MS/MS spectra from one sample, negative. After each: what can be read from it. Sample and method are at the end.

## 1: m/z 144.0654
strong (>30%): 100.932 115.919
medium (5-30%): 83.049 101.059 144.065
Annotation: Reads as inorganic or metal-containing ion. RT 1508 s. Collision energy 21.5.

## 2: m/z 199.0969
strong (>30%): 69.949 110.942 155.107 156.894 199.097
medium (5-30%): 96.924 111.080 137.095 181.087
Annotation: Losses from the precursor: CO2 to 155.107. The spectrum may be mixed. RT 1508 s. Collision energy 21.5.

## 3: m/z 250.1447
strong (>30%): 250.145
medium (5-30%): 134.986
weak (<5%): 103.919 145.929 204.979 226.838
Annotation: Reads as inorganic or metal-containing ion. A better scan would help confirm this. RT 1508 s. Collision energy 21.5.

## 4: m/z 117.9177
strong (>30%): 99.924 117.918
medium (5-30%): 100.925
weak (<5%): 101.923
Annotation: Reads as inorganic or metal-containing ion. A better scan would help confirm this. The spectrum may be mixed. RT 1509 s. Collision energy 21.5.

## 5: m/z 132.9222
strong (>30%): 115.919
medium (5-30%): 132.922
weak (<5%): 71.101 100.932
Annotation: Reads as inorganic or metal-containing ion. A better scan would help confirm this. RT 1509 s. Collision energy 21.5.

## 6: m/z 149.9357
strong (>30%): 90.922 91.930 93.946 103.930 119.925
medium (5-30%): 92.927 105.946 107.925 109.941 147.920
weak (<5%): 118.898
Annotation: Reads as inorganic or metal-containing ion. RT 1509 s. Collision energy 21.5.

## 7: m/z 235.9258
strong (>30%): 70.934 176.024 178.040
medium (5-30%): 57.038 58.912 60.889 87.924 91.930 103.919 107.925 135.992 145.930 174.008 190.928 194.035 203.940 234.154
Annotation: Reads as inorganic or metal-containing ion. A better scan would help confirm this. RT 1509 s. Collision energy 21.5.

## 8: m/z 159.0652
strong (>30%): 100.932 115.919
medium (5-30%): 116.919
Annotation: Reads as inorganic or metal-containing ion. The spectrum may be mixed. RT 1510 s. Collision energy 21.5.

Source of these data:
Species: Solanum lycopersicum
Acquired on: Thermo Q Exactive Plus Orbitrap
This injection: treatment: control (no waterlogging); method: C30 reversed phase, negative mode; strain: Moneymaker; extract: isopropanol/chloroform/methanol lipid extraction; material: roots; chromatography: Reversed phase; Thermo Accucore C30 (150 x 2.1mm,2.6um)
Project: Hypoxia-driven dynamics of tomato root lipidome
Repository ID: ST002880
